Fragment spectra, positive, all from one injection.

dict(title="F1", parent_mz=637.3016, mz=[147.1184,239.0450,337.0210,393.0867,394.0930,525.1816,526.1821,581.2427,582.2464,637.3057], intensity=[146,100,474,420,90,354,88,999,206,162], assignment=["C11H15+","","","C15H23O8P2+","","C25H35O8P2+","","C29H43O8P2+","","C33H51O8P2+ (precursor)"])
Interpretation: Best ion formula, uncertain: C33H51O8P2+. Estimated probability 0.58. tR 377 s.
Structure candidates for C33H50O8P2 [M+H]+, most likely first: CC(C)(C)c1ccc(OP2(=O)OCC3(CO2)COP(=O)(Oc2ccc(C(C)(C)C)cc2C(C)(C)C)OC3)c(C(C)(C)C)c1 (0.47) | something else (0.53)

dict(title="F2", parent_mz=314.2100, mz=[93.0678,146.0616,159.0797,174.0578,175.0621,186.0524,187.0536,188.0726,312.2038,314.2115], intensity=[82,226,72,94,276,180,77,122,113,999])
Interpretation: Best ion formula, uncertain: C20H28NO2+. tR 362 s.

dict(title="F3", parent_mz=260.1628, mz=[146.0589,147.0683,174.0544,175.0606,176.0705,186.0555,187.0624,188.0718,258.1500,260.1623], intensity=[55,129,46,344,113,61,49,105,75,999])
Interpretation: Ion C16H22NO2+, likely [M+H]+ of C16H21NO2; structure open. tR 333 s.

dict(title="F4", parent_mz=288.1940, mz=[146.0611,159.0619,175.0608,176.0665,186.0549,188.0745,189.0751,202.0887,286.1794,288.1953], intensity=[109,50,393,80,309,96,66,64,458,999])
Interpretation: The ion is C18H26NO2+. tR 337 s.

dict(title="F5", parent_mz=673.3733, mz=[211.1340,305.1236,315.1089,316.1101,357.1946,381.2598,382.2591,503.2500,527.3220,673.3737], intensity=[138,89,362,157,96,506,189,237,249,999], assignment=["C12H19O3+","","C14H19O8+","","C18H29O7+","","","","","C32H58NaO13+ (precursor)"])
Interpretation: [M+Na]+ of C32H58O13; a weak lead is Rha-Rha-C10-C10, CCCCCCCC(CC(=O)O)OC(=O)CC(CCCCCCC)OC1OC(C)C(O)C(O)C1OC1OC(C)C(O)C(O)C1O or something close to it. Likely class: Fatty Acyls. Estimated probability 0.62. tR 292 s.
Structure candidates for C32H58O13 [M+Na]+, most likely first: Rha-Rha-C10-C10, CCCCCCCC(CC(=O)O)OC(=O)CC(CCCCCCC)OC1OC(C)C(O)C(O)C1OC1OC(C)C(O)C(O)C1O (0.62) | CCCCCCCC(CC(=O)O)OC(=O)CC(CCCCCCC)OC1OC(C)C(O)C(OC2OC(C)C(O)C(O)C2O)C1O (0.06) | CCCCCCCC(CC(=O)O)OC(=O)CC(CCCCCCC)OC1(OC2OC(C)C(O)C(O)C2O)COC(C)C(O)C1O (0.05) | CCCCCC(C)C(CC(=O)O)OC(=O)CC(OC1OC(C)C(O)C(O)C1OC1OC(C)C(O)C(O)C1O)C(C)CCCCC (0.04) | something else (0.23)

dict(title="F6", parent_mz=541.3307, mz=[203.0201,211.1319,225.1479,270.1813,317.1299,357.1878,395.2753,396.2800,409.1628,541.3321], intensity=[93,292,135,91,120,358,547,255,91,999], assignment=["C7H7O7+","","","","","","C21H40NaO5+","","","C27H50NaO9+ (precursor)"])
Interpretation: Ion C27H50NaO9+, likely [M+Na]+ of C27H50O9; structure open. This scan alone may not settle the call. Estimated probability 0.75. tR 331 s.

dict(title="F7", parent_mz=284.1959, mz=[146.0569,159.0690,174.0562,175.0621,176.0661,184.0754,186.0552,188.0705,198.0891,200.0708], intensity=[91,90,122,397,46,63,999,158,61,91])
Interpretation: Reads as calcium adduct ion (CaC13H30N3O+). Estimated probability 0.91. tR 288 s.

dict(title="F8", parent_mz=553.3307, mz=[169.0443,211.1317,229.1405,237.1500,271.1165,357.1877,358.2007,407.2740,408.2827,553.3318], intensity=[103,328,51,52,51,265,87,368,194,999], assignment=["","","C10H22NaO4+","C14H21O3+","","","","C22H40NaO5+","","C28H50NaO9+ (precursor)"])
Interpretation: Ion C28H50NaO9+, likely [M+Na]+ of C28H50O9; structure open. Likely class: Fatty Acyls. This scan alone may not settle the call. Estimated probability 0.91. tR 333 s.
Structure candidates for C28H50O9 [M+Na]+, most likely first: CCCCCCC=CCC(CC(=O)OC(CCCCCCC)CC(=O)O)OC1OC(C)C(O)C(O)C1O (0.18) | CCCCCCCC=CC(CC(=O)O)OC(=O)CC(CCCCCCC)OC1OC(C)C(O)C(O)C1O (in silico) (0.06) | something else (0.76)

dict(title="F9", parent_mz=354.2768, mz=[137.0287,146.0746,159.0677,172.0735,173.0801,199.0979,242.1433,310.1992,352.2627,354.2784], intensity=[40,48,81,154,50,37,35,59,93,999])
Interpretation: Best ion formula, uncertain: C24H36NO+. This scan alone may not settle the call. tR 342 s.

dict(title="F10", parent_mz=555.3466, mz=[169.0502,211.1293,239.1667,240.1665,357.1873,358.1889,385.2195,409.2905,410.2945,555.3517], intensity=[57,490,171,59,502,57,244,540,78,999], assignment=["C8H9O4+","C10H20NaO3+","C14H23O3+","","","","","C22H42NaO5+","","C28H52NaO9+ (precursor)"])
Interpretation: [M+Na]+ of C28H52O9; a weak lead is CCCCCCCCCC(CC(=O)O)OC(=O)CC(CCCCCCC)OC1OC(C)C(O)C(O)C1O or something close to it. Likely class: Fatty Acyls. Estimated probability 0.51. tR 350 s.
Structure candidates for C28H52O9 [M+Na]+, most likely first: CCCCCCCCCC(CC(=O)O)OC(=O)CC(CCCCCCC)OC1OC(C)C(O)C(O)C1O (0.33) | CCCCCCCCCC(CC(=O)OC(CCCCCCC)CC(=O)O)OC1OC(C)C(O)C(O)C1O (0.13) | something else (0.54)

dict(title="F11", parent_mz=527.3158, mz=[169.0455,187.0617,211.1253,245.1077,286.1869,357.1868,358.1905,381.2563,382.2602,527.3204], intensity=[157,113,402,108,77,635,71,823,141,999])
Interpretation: The ion is C26H48NaO9+. tR 311 s.

dict(title="F12", parent_mz=533.3634, mz=[111.1197,135.1173,153.1277,154.1329,163.1472,164.1499,171.1368,181.1581,182.1642,199.1681], intensity=[129,379,999,157,778,145,490,908,136,625], assignment=["","C10H15+","C10H17O+","","C12H19+","","C10H19O2+","C12H21O+","","C12H23O2+"])
Interpretation: [M+H]+ of C28H52O9; a weak lead is CCCCCCCCCC(CC(=O)OC(CCCCCCC)CC(=O)O)OC1OC(C)C(O)C(O)C1O or something close to it. Likely class: Fatty Acyls. Estimated probability 0.52. tR 348 s.
Structure candidates for C28H52O9 [M+H]+, most likely first: CCCCCCCCCC(CC(=O)OC(CCCCCCC)CC(=O)O)OC1OC(C)C(O)C(O)C1O (0.26) | CCCCCCCCCC(CC(=O)O)OC(=O)CC(CCCCCCC)OC1OC(C)C(O)C(O)C1O (0.18) | something else (0.56)

dict(title="F13", parent_mz=505.3327, mz=[107.0862,135.1173,153.1277,154.1304,171.1369,172.1415], intensity=[55,294,999,103,452,44], assignment=["C8H11+","C10H15+","C10H17O+","","C10H19O2+",""])
Interpretation: Likely Rha-C10-C10, CCCCCCCC(CC(=O)O)OC(=O)CC(CCCCCCC)OC1OC(C)C(O)C(O)C1O or a close isomer (C26H48O9, [M+H]+). Likely class: Fatty Acyls. Estimated probability 0.79. tR 317 s.
Structure candidates for C26H48O9 [M+H]+, most likely first: Rha-C10-C10, CCCCCCCC(CC(=O)O)OC(=O)CC(CCCCCCC)OC1OC(C)C(O)C(O)C1O (0.79) | something else (0.21)

dict(title="F14", parent_mz=701.4053, mz=[85.0286,211.1257,315.1070,333.1080,409.2941,410.2975,503.2411,555.3499,699.3625,701.4070], intensity=[147,227,706,108,917,245,358,302,151,999], assignment=["C4H5O2+","","","","","","C22H40NaO11+","C28H52NaO9+","","C34H62NaO13+ (precursor)"])
Interpretation: Best ion formula, uncertain: C34H62NaO13+. This scan alone may not settle the call. Estimated probability 0.76. tR 323 s.
Structure candidates for C34H62O13 [M+Na]+, most likely first: CCCCCCCCCC(CC(=O)O)OC(=O)CC(CCCCCCC)OC1OC(C)C(O)C(O)C1OC1OC(C)C(O)C(O)C1O (0.07) | CCCCCCCCC(CC(=O)O)OC(=O)CC(CCCCCCCC)OC1OC(C)C(O)C(O)C1OC1OC(C)C(O)C(O)C1O (0.04) | CCCCCCCCCC(CC(=O)O)OC(=O)CC(CCCCCCC)OC1OC(C)C(O)C(OC2OC(C)C(O)C(O)C2O)C1O (0.03) | something else (0.86)

dict(title="F15", parent_mz=324.2303, mz=[128.0557,146.0269,159.0669,160.0770,172.0766,184.0811,185.0856,198.0918,199.0911,324.2309], intensity=[110,131,189,241,218,221,156,347,165,999], assignment=["","","","C10H10NO+","C11H10NO+","","","C13H12NO+","","C22H30NO+ (precursor)"])
Interpretation: Best ion formula, uncertain: C22H30NO+. This scan alone may not settle the call. Estimated probability 0.80. tR 304 s.

dict(title="F16", parent_mz=342.2397, mz=[158.0535,159.0676,172.0738,173.0816,175.0633,198.0884,230.1174,324.2296,340.2215,342.2408], intensity=[48,251,204,45,58,43,70,81,54,999], assignment=["","","C11H10NO+","","","","C14H16NO2+","C22H30NO+","","C22H32NO2+ (precursor)"])
Interpretation: Best ion formula, uncertain: C22H32NO2+. Estimated probability 0.83. tR 308 s.

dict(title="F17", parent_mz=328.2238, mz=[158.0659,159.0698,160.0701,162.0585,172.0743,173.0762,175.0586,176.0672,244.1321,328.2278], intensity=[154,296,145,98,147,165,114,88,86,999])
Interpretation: Best ion formula, uncertain: C21H30NO2+. tR 294 s.

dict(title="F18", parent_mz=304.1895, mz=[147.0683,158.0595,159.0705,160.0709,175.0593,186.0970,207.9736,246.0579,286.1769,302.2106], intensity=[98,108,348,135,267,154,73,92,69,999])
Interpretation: Best ion formula, uncertain: C18H26NO3+. This scan alone may not settle the call. Some main peaks are unassigned, so the spectrum may be mixed. tR 282 s.

dict(title="F19", parent_mz=651.3905, mz=[101.0589,135.1160,136.1211,153.1280,154.1289,171.1375,172.1421,189.1480,239.0872,275.1080], intensity=[53,321,64,999,113,852,86,154,105,96], assignment=["C5H9O2+","C10H15+","","C10H17O+","","C10H19O2+","","C10H21O3+","C19H11+","C19H15O2+"])
Interpretation: [M+H]+ of C32H58O13; a weak lead is Rha-Rha-C10-C10, CCCCCCCC(CC(=O)O)OC(=O)CC(CCCCCCC)OC1OC(C)C(O)C(O)C1OC1OC(C)C(O)C(O)C1O or something close to it. Likely class: Fatty Acyls. Estimated probability 0.61. tR 292 s.
Structure candidates for C32H58O13 [M+H]+, most likely first: Rha-Rha-C10-C10, CCCCCCCC(CC(=O)O)OC(=O)CC(CCCCCCC)OC1OC(C)C(O)C(O)C1OC1OC(C)C(O)C(O)C1O (0.61) | CCCCCCCC(CC(=O)O)OC(=O)CC(CCCCCCC)OC1OC(C)C(O)C(OC2OC(C)C(O)C(O)C2O)C1O (0.12) | something else (0.27)

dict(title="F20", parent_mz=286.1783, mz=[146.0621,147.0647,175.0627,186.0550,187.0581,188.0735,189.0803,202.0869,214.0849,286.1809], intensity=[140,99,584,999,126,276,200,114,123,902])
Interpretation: Reads as calcium adduct ion (CaC15H29NNa+). Estimated probability 0.79. tR 366 s.

dict(title="F21", parent_mz=312.1938, mz=[158.0625,159.0694,160.0744,162.0559,172.0782,175.0607,184.0778,185.0815,196.0710,198.0891], intensity=[292,606,257,285,222,247,999,444,241,197], assignment=["","","","C9H8NO2+","","","C12H10NO+","","","C13H12NO+"])
Interpretation: Best ion formula, uncertain: C20H26NO2+. Estimated probability 0.72. tR 273 s.
Structure candidates for C20H25NO2 [M+H]+, most likely first: CCCCCC=CCC=CCc1cc(O)c2ccccc2[n+]1[O-] (in silico) (0.11) | something else (0.89)

dict(title="F22", parent_mz=298.2144, mz=[159.0684,160.0719,172.0745,173.0794,184.0768,196.0726,198.0877,210.0941,296.1995,298.2158], intensity=[347,42,469,103,38,40,47,76,122,999], assignment=["","","C11H10NO+","","C12H10NO+","","","","","C20H28NO+ (precursor)"])
Interpretation: [M+H]+ of C20H27NO; a weak lead is CCCCCCCCC=CCc1cc(=O)c2ccccc2[nH]1 or something close to it. Likely class: Quinolines and derivatives. Estimated probability 0.50. tR 288 s.
Structure candidates for C20H27NO [M+H]+, most likely first: CCCCCCCCC=CCc1cc(=O)c2ccccc2[nH]1 (0.50) | 2-[(E)-dec-1-enyl]-1-methylquinolin-4-one, CCCCCCCCC=Cc1cc(=O)c2ccccc2n1C (0.06) | 2-octyl-1-prop-1-enylquinolin-4-one, CC=Cn1c(CCCCCCCC)cc(=O)c2ccccc21 (0.04) | something else (0.40)

dict(title="F23", parent_mz=326.2449, mz=[159.0668,160.0725,172.0749,173.0767,184.0741,185.0808,198.0917,199.0990,324.2321,326.2463], intensity=[176,50,492,93,148,82,214,57,515,999], assignment=["","","C11H10NO+","","C12H10NO+","","C13H12NO+","","","C22H32NO+ (precursor)"])
Interpretation: Ion C22H32NO+, likely [M+H]+ of C22H31NO; structure open. Likely class: Quinolines and derivatives. Estimated probability 0.97. tR 308 s.
Structure candidates for C22H31NO [M+H]+, most likely first: 2-[(E)-tridec-4-enyl]-1H-quinolin-4-one, CCCCCCCCC=CCCCc1cc(=O)c2ccccc2[nH]1 (0.30) | 3-[(E)-dodec-1-enyl]-2-methyl-1H-quinolin-4-one, CCCCCCCCCCC=Cc1c(C)[nH]c2ccccc2c1=O (0.08) | something else (0.62)

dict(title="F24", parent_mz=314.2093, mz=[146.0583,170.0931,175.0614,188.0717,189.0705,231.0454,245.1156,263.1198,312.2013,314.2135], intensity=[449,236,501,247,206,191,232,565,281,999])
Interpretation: Best ion formula, uncertain: C20H28NO2+. This scan alone may not settle the call. tR 324 s.

dict(title="F25", parent_mz=699.3875, mz=[239.0878,271.1316,272.1190,315.1005,333.1247,407.1671,407.2777,503.2573,553.3298,699.3870], intensity=[97,118,83,378,146,88,814,199,146,999], assignment=["","","","","","C19H28NaO8+","","","C28H50NaO9+","C34H60NaO13+ (precursor)"])
Interpretation: Ion C34H60NaO13+, likely [M+Na]+ of C34H60O13; structure open. This scan alone may not settle the call. Estimated probability 0.76. tR 309 s.

dict(title="F26", parent_mz=1009.6610, mz=[135.1173,153.1278,154.1320,171.1377,172.1417,189.1480,239.0934,293.1224,341.2673,359.2784], intensity=[69,549,92,999,111,310,70,175,118,219], assignment=["C10H15+","C10H17O+","","C10H19O2+","","C10H21O3+","C12H15O5+","C12H21O8+","C20H37O4+","C20H39O5+"])
Interpretation: Best ion formula, uncertain: C52H97O18+. Estimated probability 0.71. tR 317 s.
Structure candidates for C26H48O9 [2M+H]+, most likely first: Rha-C10-C10, CCCCCCCC(CC(=O)O)OC(=O)CC(CCCCCCC)OC1OC(C)C(O)C(O)C1O (0.30) | something else (0.70)

dict(title="F27", parent_mz=316.2254, mz=[146.0592,159.0671,162.0557,172.0758,175.0613,176.0681,186.0882,188.0702,314.2118,316.2270], intensity=[62,373,112,133,274,82,115,223,675,999], assignment=["C9H8NO+","","C9H8NO2+","C11H10NO+","","","","C11H10NO2+","","C20H30NO2+ (precursor)"])
Interpretation: Ion C20H30NO2+, likely [M+H]+ of C20H29NO2; structure open. Likely class: Quinolines and derivatives. Estimated probability 0.97. tR 302 s.
Structure candidates for C20H29NO2 [M+H]+, most likely first: 1-hydroxy-2-undecylquinolin-4-one, CCCCCCCCCCCc1cc(=O)c2ccccc2n1O (0.50) | 3-hydroxy-2-undecyl-1H-quinolin-4-one, CCCCCCCCCCCc1[nH]c2ccccc2c(=O)c1O (0.07) | 2-decyl-1-hydroxy-3-methylquinolin-4-one, CCCCCCCCCCc1c(C)c(=O)c2ccccc2n1O (0.04) | something else (0.39)

dict(title="F28", parent_mz=595.4227, mz=[71.0887,172.0758,173.0806,239.2360,296.1965,298.2171,299.2255,300.2219,333.1167,451.8695], intensity=[44,67,50,57,203,999,196,75,50,72], assignment=["","C11H10NO+","","C16H31O+","","C20H28NO+","","","",""])
Interpretation: Best ion formula, uncertain: C40H55N2O2+. Likely class: Quinolines and derivatives. Estimated probability 0.81. tR 280 s.

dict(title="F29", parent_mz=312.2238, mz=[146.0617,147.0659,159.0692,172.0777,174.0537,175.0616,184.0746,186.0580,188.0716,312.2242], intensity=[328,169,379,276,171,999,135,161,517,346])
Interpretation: Reads as calcium adduct ion (CaC16H34NO2+). Estimated probability 0.52. tR 303 s.

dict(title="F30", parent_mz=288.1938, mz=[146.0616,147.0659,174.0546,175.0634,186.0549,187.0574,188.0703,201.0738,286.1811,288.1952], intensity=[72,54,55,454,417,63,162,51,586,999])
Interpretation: The ion is C18H26NO2+. tR 306 s.

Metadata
Organism or sample type: Pseudomonas aeruginosa
MS platform: microTOF LC
Genotype: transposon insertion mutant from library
Extract: ethyl acetate/methanol
Strain: PA14
Data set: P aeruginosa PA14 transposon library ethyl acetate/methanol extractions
